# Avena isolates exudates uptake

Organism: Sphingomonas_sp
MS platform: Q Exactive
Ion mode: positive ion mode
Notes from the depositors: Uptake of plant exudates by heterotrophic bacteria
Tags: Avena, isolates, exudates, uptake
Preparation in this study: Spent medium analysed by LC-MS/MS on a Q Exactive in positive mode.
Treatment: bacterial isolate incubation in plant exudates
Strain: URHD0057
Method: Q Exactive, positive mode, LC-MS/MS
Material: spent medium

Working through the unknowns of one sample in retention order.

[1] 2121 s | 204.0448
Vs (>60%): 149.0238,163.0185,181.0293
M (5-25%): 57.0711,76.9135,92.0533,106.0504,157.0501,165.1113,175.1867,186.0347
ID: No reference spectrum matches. No formula scored well.

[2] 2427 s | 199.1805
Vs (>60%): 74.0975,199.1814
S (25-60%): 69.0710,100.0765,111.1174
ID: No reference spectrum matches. No formula scored well. Fragments with one fitting formula: 111.1174 C8H15+, 100.0765 C5H10NO+, 74.0975 C4H12N+.

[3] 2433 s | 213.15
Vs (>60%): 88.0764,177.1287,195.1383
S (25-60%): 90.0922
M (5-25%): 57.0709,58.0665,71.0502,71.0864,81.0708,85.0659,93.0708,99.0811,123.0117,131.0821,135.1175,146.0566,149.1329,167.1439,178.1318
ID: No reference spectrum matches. No formula scored well. Fragments with one fitting formula: 167.1439 C11H19O+, 149.1329 C11H17+, 135.1175 C10H15+, 99.0811 C6H11O+, 93.0708 C7H9+, 90.0922 C4H12NO+, 81.0708 C6H9+, 71.0864 C5H11+.

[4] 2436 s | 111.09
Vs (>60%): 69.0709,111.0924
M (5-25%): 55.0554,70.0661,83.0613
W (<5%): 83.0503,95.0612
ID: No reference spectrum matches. No formula scored well.

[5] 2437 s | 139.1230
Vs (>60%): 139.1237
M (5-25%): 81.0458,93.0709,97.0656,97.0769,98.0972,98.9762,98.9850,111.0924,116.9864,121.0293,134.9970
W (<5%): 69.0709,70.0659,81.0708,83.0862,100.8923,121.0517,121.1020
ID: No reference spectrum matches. No formula scored well. Fragments with one fitting formula: 111.0924 C6H11N2+, 98.0972 C6H12N+, 97.0769 C5H9N2+, 93.0709 C7H9+, 83.0862 C6H11+, 81.0708 C6H9+, 70.0659 C4H8N+.

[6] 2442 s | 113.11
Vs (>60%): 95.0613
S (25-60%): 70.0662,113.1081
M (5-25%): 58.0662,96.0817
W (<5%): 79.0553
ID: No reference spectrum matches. No formula scored well. Fragments with one fitting formula: 96.0817 C6H10N+.

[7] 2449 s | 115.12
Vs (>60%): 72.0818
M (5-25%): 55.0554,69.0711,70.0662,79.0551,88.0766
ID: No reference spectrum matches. No formula scored well.

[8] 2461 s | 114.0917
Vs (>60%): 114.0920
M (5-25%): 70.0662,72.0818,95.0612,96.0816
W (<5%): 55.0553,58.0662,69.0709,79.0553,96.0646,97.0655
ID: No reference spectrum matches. No formula scored well. Fragments with one fitting formula: 96.0816 C6H10N+.
